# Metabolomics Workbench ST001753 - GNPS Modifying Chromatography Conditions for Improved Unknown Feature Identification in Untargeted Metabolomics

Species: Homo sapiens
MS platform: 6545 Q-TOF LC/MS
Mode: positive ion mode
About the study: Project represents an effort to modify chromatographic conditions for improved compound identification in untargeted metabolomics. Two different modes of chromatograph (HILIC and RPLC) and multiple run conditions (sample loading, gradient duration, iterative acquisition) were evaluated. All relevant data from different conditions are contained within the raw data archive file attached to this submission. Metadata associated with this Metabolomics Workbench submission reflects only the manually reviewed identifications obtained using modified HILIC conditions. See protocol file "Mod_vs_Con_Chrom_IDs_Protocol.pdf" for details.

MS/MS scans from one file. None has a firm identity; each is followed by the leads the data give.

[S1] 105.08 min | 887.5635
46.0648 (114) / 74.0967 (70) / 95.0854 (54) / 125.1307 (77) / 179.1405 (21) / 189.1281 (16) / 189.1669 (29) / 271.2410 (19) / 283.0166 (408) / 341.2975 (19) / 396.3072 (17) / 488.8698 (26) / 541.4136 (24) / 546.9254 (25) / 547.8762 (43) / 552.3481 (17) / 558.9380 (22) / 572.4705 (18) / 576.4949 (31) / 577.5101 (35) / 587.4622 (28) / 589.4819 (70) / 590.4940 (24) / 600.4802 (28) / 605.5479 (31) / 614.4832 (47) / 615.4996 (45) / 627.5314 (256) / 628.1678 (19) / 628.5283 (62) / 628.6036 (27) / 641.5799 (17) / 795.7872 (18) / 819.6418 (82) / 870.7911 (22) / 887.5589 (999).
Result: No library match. Formula: undetermined. Small ions: 95.0854 C7H11+, 74.0967 C4H12N+, 46.0648 C2H8N+.

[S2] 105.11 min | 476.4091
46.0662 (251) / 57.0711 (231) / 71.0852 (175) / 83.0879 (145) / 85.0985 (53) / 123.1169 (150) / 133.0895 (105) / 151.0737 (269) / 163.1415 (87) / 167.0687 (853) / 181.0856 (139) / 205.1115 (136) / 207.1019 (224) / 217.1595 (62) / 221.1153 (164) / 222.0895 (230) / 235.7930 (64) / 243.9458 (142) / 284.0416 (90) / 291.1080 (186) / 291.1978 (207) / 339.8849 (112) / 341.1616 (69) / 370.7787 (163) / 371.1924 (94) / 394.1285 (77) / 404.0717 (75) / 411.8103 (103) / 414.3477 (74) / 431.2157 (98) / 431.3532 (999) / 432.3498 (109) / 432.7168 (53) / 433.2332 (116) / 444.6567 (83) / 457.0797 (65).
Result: Ion formula probably C30H54NO3+.

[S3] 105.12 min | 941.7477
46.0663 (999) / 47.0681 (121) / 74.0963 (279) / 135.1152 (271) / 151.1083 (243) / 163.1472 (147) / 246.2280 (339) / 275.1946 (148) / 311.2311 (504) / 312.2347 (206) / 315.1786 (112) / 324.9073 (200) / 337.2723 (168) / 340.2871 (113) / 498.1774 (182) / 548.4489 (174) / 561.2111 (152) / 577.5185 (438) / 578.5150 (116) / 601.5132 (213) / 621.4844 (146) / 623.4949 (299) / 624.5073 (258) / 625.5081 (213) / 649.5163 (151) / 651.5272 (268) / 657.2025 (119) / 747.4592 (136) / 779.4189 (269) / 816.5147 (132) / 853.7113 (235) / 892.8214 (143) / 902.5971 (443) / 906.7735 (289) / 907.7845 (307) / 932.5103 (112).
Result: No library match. Formula: undetermined. Small ions: 163.1472 C12H19+, 74.0963 C4H12N+.

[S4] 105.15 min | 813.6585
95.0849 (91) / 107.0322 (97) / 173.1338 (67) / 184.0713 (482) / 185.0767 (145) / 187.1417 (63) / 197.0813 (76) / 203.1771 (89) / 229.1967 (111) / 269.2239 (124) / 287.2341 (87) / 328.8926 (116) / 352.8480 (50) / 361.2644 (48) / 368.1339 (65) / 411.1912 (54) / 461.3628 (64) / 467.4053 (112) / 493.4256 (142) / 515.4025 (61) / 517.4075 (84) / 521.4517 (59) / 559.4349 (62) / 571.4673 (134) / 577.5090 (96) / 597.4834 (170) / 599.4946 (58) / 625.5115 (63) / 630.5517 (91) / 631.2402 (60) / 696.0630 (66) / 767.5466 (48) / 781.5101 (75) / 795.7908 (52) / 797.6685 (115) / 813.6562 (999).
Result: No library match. Formula: undetermined. Small ions: 95.0849 C7H11+.

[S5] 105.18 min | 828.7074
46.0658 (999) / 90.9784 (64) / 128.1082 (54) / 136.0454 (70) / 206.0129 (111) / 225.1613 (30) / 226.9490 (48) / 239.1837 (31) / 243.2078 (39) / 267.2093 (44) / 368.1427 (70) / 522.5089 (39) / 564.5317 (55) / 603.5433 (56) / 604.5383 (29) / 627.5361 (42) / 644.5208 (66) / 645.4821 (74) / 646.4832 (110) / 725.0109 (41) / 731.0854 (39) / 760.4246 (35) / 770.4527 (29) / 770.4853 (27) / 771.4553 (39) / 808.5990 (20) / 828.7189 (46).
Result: Ion formula probably C52H94NO6+. Confidence 0.57.
Peak assignments: 267.2093: C20H27+ | 564.5317: C36H70NO3+ | 627.5361: C41H71O4+ | 644.5208: C40H70NO5+

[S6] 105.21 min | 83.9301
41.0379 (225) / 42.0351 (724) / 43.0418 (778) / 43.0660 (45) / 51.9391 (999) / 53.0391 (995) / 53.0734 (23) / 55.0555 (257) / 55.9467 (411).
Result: Likely inorganic or metal-containing ion. This scan alone may not settle the call. Confidence 0.78.

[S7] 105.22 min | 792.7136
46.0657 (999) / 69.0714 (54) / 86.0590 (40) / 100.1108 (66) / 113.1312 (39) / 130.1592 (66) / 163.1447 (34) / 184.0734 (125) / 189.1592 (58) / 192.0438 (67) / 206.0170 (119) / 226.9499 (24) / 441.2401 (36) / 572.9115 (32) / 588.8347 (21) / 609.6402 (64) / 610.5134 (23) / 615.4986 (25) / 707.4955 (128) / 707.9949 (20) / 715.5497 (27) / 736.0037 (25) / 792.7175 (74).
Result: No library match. Formula: undetermined. Small ions: 130.1592 C8H20N+, 46.0657 C2H8N+.

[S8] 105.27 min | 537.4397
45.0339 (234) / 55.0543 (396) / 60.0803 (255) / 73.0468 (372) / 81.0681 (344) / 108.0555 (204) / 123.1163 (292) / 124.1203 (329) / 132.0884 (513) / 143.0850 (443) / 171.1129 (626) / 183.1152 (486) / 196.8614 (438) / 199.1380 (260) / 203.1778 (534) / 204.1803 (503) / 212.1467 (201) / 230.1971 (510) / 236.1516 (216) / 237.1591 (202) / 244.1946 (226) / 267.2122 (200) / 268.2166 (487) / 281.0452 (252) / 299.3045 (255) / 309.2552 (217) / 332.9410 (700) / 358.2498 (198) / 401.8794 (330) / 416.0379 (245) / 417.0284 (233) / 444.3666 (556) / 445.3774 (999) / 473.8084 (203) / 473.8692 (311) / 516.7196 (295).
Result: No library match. Formula: undetermined. Small ions: 143.0850 C11H11+, 123.1163 C9H15+, 108.0555 C5H6N3+, 60.0803 C3H10N+, 55.0543 C4H7+, 45.0339 C2H5O+.

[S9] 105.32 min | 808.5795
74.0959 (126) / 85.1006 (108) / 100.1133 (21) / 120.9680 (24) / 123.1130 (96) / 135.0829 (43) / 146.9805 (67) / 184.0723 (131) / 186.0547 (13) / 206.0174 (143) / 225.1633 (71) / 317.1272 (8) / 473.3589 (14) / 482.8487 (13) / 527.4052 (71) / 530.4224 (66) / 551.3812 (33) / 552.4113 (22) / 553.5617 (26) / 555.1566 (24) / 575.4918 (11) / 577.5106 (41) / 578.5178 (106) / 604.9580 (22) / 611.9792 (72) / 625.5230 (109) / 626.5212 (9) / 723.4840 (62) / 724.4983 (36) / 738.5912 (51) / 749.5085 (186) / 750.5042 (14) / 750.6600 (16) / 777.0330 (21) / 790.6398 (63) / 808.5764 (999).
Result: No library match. Formula: undetermined. Losses from the precursor: C3H9N to 749.5085. Small ions: 85.1006 C6H13+, 74.0959 C4H12N+.

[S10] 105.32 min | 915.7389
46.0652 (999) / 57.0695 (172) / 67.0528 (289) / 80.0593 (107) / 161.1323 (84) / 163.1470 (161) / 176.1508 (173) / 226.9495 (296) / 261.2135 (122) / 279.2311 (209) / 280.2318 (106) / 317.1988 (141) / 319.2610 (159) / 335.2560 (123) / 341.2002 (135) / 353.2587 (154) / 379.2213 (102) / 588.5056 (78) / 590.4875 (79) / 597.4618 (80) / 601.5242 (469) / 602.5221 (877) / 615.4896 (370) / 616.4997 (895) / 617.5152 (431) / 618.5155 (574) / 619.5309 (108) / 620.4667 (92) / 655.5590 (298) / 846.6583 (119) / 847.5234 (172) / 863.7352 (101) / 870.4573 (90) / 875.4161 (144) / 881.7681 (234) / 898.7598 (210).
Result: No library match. Formula: undetermined. Small ions: 163.1470 C12H19+, 161.1323 C12H17+, 57.0695 C4H9+, 46.0652 C2H8N+.

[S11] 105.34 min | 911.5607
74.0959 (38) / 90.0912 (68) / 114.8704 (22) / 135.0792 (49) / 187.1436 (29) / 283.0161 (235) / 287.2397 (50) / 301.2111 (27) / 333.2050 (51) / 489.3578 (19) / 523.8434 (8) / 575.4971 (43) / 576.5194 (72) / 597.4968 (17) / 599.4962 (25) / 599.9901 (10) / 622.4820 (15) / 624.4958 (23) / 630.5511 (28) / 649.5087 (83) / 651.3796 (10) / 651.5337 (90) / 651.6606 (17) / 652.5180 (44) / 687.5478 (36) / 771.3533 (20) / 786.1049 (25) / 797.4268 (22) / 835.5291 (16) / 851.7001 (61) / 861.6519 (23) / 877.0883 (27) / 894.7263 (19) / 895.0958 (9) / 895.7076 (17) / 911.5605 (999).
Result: Tentatively the lipid PI 38:3 (C47H85O13P, [M+Na]+). Confidence 0.57.
Peak assignments: 489.3578: C30H49O5+ | 911.5605: precursor

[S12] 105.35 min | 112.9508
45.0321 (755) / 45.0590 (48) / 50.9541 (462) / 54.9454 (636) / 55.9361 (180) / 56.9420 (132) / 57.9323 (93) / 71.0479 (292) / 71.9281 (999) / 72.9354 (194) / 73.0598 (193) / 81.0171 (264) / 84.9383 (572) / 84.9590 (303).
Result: Likely inorganic or metal-containing ion. Confidence 0.65.

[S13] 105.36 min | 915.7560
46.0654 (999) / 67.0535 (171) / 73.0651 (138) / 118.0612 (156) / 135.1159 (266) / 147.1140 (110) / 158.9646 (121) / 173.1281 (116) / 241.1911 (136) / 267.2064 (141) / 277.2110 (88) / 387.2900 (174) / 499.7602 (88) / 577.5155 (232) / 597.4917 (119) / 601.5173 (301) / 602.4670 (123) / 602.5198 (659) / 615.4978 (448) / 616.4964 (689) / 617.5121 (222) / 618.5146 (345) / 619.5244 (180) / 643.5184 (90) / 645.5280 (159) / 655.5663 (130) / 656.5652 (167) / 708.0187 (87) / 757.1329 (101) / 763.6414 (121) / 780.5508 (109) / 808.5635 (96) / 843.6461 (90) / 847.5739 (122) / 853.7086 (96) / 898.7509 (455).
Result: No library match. Formula: undetermined. Small ions: 135.1159 C10H15+, 73.0651 C4H9O+, 67.0535 C5H7+, 46.0654 C2H8N+.

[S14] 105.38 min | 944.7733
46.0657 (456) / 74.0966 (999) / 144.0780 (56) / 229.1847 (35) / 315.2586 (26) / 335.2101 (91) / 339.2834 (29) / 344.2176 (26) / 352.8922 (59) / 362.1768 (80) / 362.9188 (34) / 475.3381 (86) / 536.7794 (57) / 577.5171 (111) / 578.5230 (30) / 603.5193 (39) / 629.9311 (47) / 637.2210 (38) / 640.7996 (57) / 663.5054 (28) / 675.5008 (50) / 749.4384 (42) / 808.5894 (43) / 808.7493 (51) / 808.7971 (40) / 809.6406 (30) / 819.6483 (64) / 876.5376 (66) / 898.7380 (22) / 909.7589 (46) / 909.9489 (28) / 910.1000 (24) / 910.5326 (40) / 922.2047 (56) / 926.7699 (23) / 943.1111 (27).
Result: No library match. Formula: undetermined. Small ions: 74.0966 C4H12N+, 46.0657 C2H8N+.

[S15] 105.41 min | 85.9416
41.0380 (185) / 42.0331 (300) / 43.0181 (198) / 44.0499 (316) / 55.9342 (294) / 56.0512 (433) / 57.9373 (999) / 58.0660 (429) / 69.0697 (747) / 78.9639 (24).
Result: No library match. Formula: undetermined.

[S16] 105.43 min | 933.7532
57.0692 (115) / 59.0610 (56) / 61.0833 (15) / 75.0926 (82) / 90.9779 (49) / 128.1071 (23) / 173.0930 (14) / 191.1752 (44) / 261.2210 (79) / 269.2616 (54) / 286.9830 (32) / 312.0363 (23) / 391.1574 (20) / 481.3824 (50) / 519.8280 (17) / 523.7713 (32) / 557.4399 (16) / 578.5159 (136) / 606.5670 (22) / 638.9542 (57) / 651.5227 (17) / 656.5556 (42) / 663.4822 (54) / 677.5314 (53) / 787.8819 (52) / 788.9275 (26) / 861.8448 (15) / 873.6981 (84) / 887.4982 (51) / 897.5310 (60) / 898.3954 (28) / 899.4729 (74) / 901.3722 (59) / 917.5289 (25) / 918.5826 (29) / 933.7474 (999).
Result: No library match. Formula: undetermined. Small ions: 128.1071 C7H14NO+, 59.0610 C2H7N2+, 57.0692 C4H9+.
